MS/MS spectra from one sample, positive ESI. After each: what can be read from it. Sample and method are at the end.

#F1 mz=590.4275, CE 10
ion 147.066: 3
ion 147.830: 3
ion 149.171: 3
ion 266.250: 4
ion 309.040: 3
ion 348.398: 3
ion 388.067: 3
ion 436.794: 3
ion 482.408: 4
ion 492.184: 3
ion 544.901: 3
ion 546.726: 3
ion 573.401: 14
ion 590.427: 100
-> Neutral losses: NH3 to 573.401. Low-mass fragments fit 147.066 C7H7N4+. Tentative formulas, best first: C32H56N5O5+, score 0.19.

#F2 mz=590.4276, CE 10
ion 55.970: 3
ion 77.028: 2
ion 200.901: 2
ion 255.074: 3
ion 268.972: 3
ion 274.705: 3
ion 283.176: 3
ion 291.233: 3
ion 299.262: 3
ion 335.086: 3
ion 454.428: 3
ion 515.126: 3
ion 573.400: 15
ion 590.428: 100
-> Tentative formulas, best first: C31H60NO9+, score 0.54. Top candidate: [M+NH4]+ of C31H56O9. Assuming C31H60NO9+: fragments: 573.400 C31H57O9+, 291.233 C19H31O2+, 283.176 C12H27O7+.

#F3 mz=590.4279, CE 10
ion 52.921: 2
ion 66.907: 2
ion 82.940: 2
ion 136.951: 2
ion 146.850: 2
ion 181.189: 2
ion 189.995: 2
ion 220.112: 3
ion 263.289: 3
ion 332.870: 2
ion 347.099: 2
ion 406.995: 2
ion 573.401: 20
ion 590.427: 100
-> Neutral losses: NH3 to 573.401. Tentative formulas, best first: C31H60NO9+, score 0.08.

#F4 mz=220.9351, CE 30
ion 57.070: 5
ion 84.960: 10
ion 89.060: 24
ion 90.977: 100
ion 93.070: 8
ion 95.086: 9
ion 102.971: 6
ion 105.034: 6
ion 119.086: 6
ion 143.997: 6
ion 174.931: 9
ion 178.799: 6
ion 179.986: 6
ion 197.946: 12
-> Likely inorganic or metal-containing ion. A better scan would help confirm this. (p = 0.78).

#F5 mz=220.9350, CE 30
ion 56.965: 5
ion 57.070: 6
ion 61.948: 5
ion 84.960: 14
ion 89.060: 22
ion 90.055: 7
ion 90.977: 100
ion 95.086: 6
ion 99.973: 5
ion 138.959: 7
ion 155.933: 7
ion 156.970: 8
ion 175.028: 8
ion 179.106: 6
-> Likely inorganic or metal-containing ion. A better scan would help confirm this. (p = 0.78).

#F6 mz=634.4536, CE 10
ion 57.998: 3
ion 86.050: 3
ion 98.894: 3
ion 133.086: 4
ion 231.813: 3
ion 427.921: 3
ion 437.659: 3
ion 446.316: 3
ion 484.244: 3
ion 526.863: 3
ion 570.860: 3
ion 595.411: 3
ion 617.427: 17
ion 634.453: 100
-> Neutral losses: NH3 to 617.427. Low-mass fragments fit 133.086 C6H13O3+. Tentative formulas, best first: C33H64NO10+, score 0.11.

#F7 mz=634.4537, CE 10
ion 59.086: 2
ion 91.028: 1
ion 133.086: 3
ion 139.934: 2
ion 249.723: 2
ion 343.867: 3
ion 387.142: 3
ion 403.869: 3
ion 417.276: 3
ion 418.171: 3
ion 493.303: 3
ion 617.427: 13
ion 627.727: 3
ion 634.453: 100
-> Neutral losses: NH3 to 617.427. Tentative formulas, best first: C33H64NO10+, score 0.58. Top candidate: [M+NH4]+ of C33H60O10. Assuming C33H64NO10+: fragments: 617.427 C33H61O10+, 493.303 C24H45O10+, 133.086 C6H13O3+, 59.086 C4H11+.

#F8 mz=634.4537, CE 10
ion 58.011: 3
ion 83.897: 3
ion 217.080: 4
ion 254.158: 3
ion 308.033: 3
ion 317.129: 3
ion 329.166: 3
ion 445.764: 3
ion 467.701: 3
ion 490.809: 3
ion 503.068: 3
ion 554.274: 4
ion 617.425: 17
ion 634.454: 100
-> Unassigned.

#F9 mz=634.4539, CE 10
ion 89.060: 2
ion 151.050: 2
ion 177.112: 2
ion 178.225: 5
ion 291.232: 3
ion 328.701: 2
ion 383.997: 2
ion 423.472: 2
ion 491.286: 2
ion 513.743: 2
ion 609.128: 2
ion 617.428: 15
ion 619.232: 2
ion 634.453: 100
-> Neutral losses: NH3 to 617.428. Low-mass fragments fit 89.060 C4H9O2+.

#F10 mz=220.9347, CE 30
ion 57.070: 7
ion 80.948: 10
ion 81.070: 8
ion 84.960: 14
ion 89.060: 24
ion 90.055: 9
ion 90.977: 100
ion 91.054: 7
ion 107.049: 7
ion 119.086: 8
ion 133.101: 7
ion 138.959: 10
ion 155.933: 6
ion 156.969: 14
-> Likely inorganic or metal-containing ion. A better scan would help confirm this. (p = 0.78).

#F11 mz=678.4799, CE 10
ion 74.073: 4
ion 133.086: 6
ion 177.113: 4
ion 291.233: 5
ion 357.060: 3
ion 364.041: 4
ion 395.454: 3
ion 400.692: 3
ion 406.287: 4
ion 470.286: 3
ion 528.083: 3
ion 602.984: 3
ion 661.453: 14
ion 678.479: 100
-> Neutral losses: NH3 to 661.453. Low-mass fragments fit 133.086 C6H13O3+.

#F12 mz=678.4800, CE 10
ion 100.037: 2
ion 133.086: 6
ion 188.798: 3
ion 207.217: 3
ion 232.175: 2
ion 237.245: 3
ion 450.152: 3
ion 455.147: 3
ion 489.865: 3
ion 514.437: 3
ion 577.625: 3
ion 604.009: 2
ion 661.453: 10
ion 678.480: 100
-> Neutral losses: NH3 to 661.453. Low-mass fragments fit 133.086 C6H13O3+.

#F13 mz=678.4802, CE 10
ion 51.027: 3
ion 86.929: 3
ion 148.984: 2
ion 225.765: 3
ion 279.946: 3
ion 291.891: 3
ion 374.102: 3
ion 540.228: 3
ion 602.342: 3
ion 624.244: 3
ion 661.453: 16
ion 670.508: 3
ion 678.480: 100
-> Neutral losses: NH3 to 661.453.

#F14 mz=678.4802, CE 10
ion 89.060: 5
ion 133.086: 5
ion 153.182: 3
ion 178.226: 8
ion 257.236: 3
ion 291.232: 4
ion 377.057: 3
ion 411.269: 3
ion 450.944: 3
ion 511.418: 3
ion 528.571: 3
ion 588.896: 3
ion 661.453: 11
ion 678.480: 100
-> Tentative composition C35H68NO11+. This spectrum alone may not be enough to confirm it.

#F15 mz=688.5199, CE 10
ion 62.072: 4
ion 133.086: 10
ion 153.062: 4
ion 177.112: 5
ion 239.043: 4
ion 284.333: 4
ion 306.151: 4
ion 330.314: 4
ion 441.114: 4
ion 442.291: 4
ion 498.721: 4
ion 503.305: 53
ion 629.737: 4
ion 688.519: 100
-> Tentative composition C34H74NO12+. A better scan would help confirm this.

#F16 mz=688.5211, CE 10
ion 50.920: 4
ion 89.060: 4 <C4H9O2+>
ion 133.086: 7 <C6H13O3+>
ion 173.078: 5
ion 177.112: 3 <C8H17O4+>
ion 202.845: 3
ion 399.462: 3
ion 437.142: 3
ion 459.283: 4
ion 503.306: 60 <C22H47O12+>
ion 524.091: 4
ion 652.722: 4
ion 671.495: 7 <C34H71O12+ (loss of NH3)>
ion 688.520: 100 <C34H74NO12+ (precursor)>
-> Tentative composition C34H74NO12+. A better scan would help confirm this. (p = 0.73).
Ranked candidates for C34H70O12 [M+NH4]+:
- CCCCCCCCCCCCOCCOCCOCCOCCOCCOCCOCCOCCOCCOCCOCCO (0.11)
- CCCCCCCCCOCCOCCOCCOCCOCCOCCOCCOCCOCCOCCOCCOCCC (0.06)
- CCCCCCCOCCOCCOCCOCCOCCOCCOCCOCCOCCOCCOCCOCCCCC (0.05)
- CCCCCCOCCOCCOCCOCCOCCOCCOCCOCCOCCOCCOCCOCCCCCC (0.04)
- CCCCCCCCOCCOCCOCCOCCOCCOCCOCCOCCOCCOCCOCCOCCCC (0.04)
- other (0.70)

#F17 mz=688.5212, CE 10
ion 57.954: 3
ion 89.060: 4 <C4H9O2+>
ion 133.086: 6 <C6H13O3+>
ion 166.166: 2
ion 173.078: 3
ion 177.113: 4 <C8H17O4+>
ion 178.225: 6
ion 283.176: 2 <C12H27O7+>
ion 372.053: 3
ion 403.871: 2
ion 503.306: 49 <C22H47O12+>
ion 637.464: 3
ion 682.571: 3
ion 688.520: 100 <C34H74NO12+ (precursor)>
-> Tentative composition C34H74NO12+. (p = 0.57).

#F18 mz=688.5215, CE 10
ion 74.887: 2
ion 77.889: 3
ion 83.028: 2
ion 89.060: 6 <C4H9O2+>
ion 133.086: 4 <C6H13O3+>
ion 221.138: 3 <C10H21O5+>
ion 236.914: 3
ion 317.749: 4
ion 438.262: 3
ion 503.306: 64 <C22H47O12+>
ion 541.423: 3
ion 566.832: 3
ion 615.891: 3
ion 688.520: 100 <C34H74NO12+ (precursor)>
-> Tentative composition C34H74NO12+. A better scan would help confirm this. (p = 0.73).
Ranked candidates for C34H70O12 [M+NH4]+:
- CCCCCCCCCCCCOCCOCCOCCOCCOCCOCCOCCOCCOCCOCCOCCO (0.11)
- CCCCCCCCCOCCOCCOCCOCCOCCOCCOCCOCCOCCOCCOCCOCCC (0.06)
- CCCCCCCOCCOCCOCCOCCOCCOCCOCCOCCOCCOCCOCCOCCCCC (0.05)
- CCCCCCOCCOCCOCCOCCOCCOCCOCCOCCOCCOCCOCCOCCCCCC (0.04)
- CCCCCCCCOCCOCCOCCOCCOCCOCCOCCOCCOCCOCCOCCOCCCC (0.04)
- other (0.70)

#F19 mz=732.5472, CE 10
ion 81.100: 5
ion 89.060: 8 <C4H9O2+>
ion 133.086: 17 <C6H13O3+>
ion 173.078: 6
ion 259.288: 4
ion 283.176: 5 <C12H27O7+>
ion 304.688: 5
ion 314.180: 5
ion 482.512: 5
ion 547.332: 64 <C24H51O13+>
ion 681.992: 5
ion 716.992: 4
ion 732.545: 100 <C36H78NO13+ (precursor)>
-> C36H78NO13+; most likely C36H74O13 as [M+NH4]+. No structure assigned. (p = 0.74).
Ranked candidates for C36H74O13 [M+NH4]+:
- CCCCCCCCCCCCOCCOCCOCCOCCOCCOCCOCCOCCOCCOCCOCCOCCO (0.38)
- CCCCCCOCCOCCOCCOCCOCCOCCOCCOCCOCCOCCOCCOCCOCCCCCC (0.03)
- other (0.59)

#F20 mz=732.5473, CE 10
ion 89.060: 10 <C4H9O2+>
ion 133.086: 13 <C6H13O3+>
ion 173.079: 4
ion 177.112: 8 <C8H17O4+>
ion 221.138: 4 <C10H21O5+>
ion 240.796: 4
ion 365.773: 4
ion 387.276: 3 <C21H39O6+>
ion 495.213: 3
ion 547.332: 69 <C24H51O13+>
ion 647.299: 3
ion 685.404: 4
ion 715.520: 4 <C36H75O13+ (loss of NH3)>
ion 732.547: 100 <C36H78NO13+ (precursor)>
-> C36H78NO13+; most likely C36H74O13 as [M+NH4]+. No structure assigned. (p = 0.83).
Ranked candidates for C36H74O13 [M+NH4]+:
- CCCCCCCCCCCCOCCOCCOCCOCCOCCOCCOCCOCCOCCOCCOCCOCCO (0.35)
- CCCCCCCCCCC(C)OCCOCCOCCOCCOCCOCCOCCOCCOCCOCCOCCOCCO (in silico) (0.04)
- other (0.61)

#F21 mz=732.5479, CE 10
ion 89.060: 9 <C4H9O2+>
ion 133.086: 14 <C6H13O3+>
ion 177.112: 11 <C8H17O4+>
ion 290.896: 5
ion 300.745: 5
ion 309.191: 7 <C14H29O7+>
ion 362.748: 5
ion 477.792: 5
ion 547.333: 83 <C24H51O13+>
ion 612.516: 6
ion 613.220: 5
ion 712.091: 5
ion 728.404: 5
ion 732.547: 100 <C36H78NO13+ (precursor)>
-> C36H78NO13+; most likely C36H74O13 as [M+NH4]+. No structure assigned. (p = 0.74).
Ranked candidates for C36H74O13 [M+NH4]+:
- CCCCCCCCCCCCOCCOCCOCCOCCOCCOCCOCCOCCOCCOCCOCCOCCO (0.38)
- other (0.62)

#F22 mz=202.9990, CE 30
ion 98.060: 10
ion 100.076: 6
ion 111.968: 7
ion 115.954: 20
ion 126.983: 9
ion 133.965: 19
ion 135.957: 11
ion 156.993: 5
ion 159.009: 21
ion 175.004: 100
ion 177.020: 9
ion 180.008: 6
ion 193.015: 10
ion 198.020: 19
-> Likely metal adduct ion. (p = 0.58).

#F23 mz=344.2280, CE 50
ion 73.065: 2
ion 80.948: 6
ion 82.945: 7
ion 87.044: 3
ion 89.060: 100 <C4H9O2+ from *CCOCCO>
ion 130.086: 6
ion 130.142: 2
ion 133.086: 8 <C6H13O3+ from *CCOCCOCCO>
ion 173.013: 27
ion 189.821: 3
ion 196.029: 19
ion 221.141: 2
ion 260.790: 3
-> [M+NH4]+ of C14H30O8, probably heptaethylene glycol, OCCOCCOCCOCCOCCOCCOCCO. (p = 0.70).
Ranked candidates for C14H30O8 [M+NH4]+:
- heptaethylene glycol, OCCOCCOCCOCCOCCOCCOCCO (0.70)
- other (0.30)

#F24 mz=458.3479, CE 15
ion 80.948: 6
ion 89.060: 10
ion 133.086: 16
ion 173.078: 7
ion 177.112: 7
ion 228.998: 7
ion 291.232: 7
ion 315.180: 86 <C16H27O6+>
ion 322.870: 5
ion 372.930: 5
ion 390.779: 6
ion 390.897: 29
ion 441.321: 100 <C25H45O6+ (loss of NH3)>
ion 458.350: 19 <C25H48NO6+ (precursor)>
-> Tentatively CCCCCCCCCc1ccc(OCCOCCOCCOCCOCCO)cc1 or a related isomer (C25H44O6, [M+NH4]+). Likely class: Benzene and substituted derivatives. A better scan would help confirm this. (p = 0.51).
Ranked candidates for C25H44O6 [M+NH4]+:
- CCCCCCC(C)(C)c1ccc(OCCOCCOCCOCCOCCO)cc1 (0.26)
- CCCCCCCCCc1ccc(OCCOCCOCCOCCOCCO)cc1 (0.13)
- other (0.61)

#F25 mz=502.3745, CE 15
ion 89.060: 6
ion 133.086: 9
ion 165.091: 4 <C10H13O2+>
ion 173.078: 10
ion 177.112: 8
ion 228.998: 9
ion 230.993: 8
ion 235.133: 4
ion 291.232: 10
ion 335.258: 4
ion 359.207: 41 <C18H31O7+>
ion 434.887: 8
ion 485.347: 100 <C27H49O7+ (loss of NH3)>
ion 502.374: 40 <C27H52NO7+ (precursor)>
-> C27H52NO7+; most likely C27H48O7 as [M+NH4]+. No structure assigned. Likely class: Benzene and substituted derivatives. (p = 0.86).
Ranked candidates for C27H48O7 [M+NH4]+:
- CCCCCCC(C)(C)c1ccc(OCCOCCOCCOCCOCCOCCO)cc1 (0.13)
- CCCCCCCCCc1ccc(OCCOCCOCCOCCOCCOCCO)cc1 (0.12)
- other (0.75)

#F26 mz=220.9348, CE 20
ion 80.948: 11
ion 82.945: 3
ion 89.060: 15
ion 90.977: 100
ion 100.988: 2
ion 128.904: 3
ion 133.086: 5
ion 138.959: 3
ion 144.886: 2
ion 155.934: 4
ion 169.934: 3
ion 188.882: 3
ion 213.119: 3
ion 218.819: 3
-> Likely inorganic or metal-containing ion. A better scan would help confirm this. (p = 0.78).

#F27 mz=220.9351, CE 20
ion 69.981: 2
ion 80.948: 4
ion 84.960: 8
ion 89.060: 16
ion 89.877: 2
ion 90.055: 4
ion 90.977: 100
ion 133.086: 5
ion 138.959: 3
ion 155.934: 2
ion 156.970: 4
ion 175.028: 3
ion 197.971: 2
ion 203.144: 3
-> Likely inorganic or metal-containing ion. A better scan would help confirm this. (p = 0.78).

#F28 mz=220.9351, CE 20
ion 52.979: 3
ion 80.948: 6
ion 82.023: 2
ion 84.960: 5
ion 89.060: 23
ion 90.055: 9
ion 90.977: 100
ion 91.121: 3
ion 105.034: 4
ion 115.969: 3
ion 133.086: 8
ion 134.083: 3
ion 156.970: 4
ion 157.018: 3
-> Likely inorganic or metal-containing ion. A better scan would help confirm this. (p = 0.78).

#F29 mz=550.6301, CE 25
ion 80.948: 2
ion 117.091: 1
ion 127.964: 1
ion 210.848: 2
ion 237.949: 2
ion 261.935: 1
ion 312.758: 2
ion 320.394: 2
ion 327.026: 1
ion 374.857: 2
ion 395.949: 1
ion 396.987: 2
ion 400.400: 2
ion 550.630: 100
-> Likely inorganic or metal-containing ion. (p = 0.65).

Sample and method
Study organism: Homo sapiens
Data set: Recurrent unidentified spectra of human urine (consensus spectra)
